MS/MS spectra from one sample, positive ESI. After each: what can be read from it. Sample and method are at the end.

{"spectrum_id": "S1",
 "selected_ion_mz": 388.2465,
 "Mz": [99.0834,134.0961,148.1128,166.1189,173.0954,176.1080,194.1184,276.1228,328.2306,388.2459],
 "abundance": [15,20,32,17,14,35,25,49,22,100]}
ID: By mass alone: 148.1128 C10H14N+, 134.0961 C9H12N+. It comes off at 490 s.

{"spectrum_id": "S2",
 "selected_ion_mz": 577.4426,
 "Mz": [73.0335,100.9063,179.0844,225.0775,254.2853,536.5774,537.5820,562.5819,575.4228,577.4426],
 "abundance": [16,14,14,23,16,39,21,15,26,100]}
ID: Unassigned. It comes off at 700 s.

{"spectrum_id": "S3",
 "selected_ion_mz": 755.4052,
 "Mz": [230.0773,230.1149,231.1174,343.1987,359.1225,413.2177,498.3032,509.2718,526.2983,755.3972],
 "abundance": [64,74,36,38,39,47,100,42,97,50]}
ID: Not annotated. It comes off at 187 s.

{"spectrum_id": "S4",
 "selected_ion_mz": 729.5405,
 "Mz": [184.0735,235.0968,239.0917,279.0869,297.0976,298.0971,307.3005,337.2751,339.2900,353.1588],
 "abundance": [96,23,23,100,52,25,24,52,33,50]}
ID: Tentative formulas, best first: C41H78O8P+ 0.33. It comes off at 669 s.

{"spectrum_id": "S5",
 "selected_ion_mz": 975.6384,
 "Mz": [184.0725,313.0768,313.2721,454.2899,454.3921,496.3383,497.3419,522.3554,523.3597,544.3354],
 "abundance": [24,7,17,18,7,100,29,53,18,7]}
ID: No annotation. It comes off at 407 s.

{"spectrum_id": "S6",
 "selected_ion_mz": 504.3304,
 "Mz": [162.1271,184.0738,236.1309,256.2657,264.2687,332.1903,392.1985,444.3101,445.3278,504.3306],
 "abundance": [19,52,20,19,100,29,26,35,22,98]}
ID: Losses from the precursor: C2H4O2 to 444.3101. By mass alone: 162.1271 C11H16N+. It comes off at 531 s.

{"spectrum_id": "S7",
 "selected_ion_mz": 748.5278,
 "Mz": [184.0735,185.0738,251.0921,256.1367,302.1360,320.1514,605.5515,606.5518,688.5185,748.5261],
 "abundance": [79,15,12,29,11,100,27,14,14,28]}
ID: Ion formula probably C43H75NO7P+. Likely class: Glycerophospholipids. (p = 0.74). It comes off at 715 s.
Fragment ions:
  748.5261 C43H75NO7P+ (precursor)
  605.5515 C39H73O4+ loss of C4H2NO3P
  320.1514 C18H25O3P+•
  302.1360 C10H25NO7P+

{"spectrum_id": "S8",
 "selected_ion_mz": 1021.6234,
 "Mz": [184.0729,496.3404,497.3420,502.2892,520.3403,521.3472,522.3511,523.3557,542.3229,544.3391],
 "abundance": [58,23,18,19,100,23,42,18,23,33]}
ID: No confident match or formula. It comes off at 391 s.

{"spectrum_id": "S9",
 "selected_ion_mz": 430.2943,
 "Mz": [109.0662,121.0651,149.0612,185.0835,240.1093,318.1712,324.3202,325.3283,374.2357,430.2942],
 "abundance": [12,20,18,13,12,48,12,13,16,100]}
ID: By mass alone: 121.0651 C8H9O+. It comes off at 542 s.

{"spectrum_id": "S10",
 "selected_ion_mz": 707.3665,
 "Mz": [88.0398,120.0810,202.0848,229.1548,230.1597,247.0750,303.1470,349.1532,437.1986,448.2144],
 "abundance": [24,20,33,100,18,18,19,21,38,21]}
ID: By mass alone: 120.0810 C8H10N+, 88.0398 C3H6NO2+. It comes off at 309 s.

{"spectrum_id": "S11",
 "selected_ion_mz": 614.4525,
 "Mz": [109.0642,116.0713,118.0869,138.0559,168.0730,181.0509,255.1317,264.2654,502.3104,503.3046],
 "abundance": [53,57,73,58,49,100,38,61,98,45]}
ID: By mass alone: 118.0869 C5H12NO2+, 116.0713 C5H10NO2+. It comes off at 639 s.

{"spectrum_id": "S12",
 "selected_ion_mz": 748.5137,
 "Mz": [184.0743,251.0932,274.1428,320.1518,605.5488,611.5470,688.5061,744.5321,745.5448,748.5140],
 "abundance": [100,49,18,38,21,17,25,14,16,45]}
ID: Tentatively the lipid PS 33:1 (C39H74NO10P, [M+H]+). (p = 0.59). It comes off at 708 s.
Fragment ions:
  748.5140 C39H75NO10P+ (precursor)
  320.1518 C18H25O3P+•
  251.0932 C16H13NO2+•

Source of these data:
Source given for the study: Pseudomonas aeruginosa group
Acquired on: maXis
Health: cystic fibrosis
Material: sputum (uncultured)
Data set: WinCF pH Experiments
MassIVE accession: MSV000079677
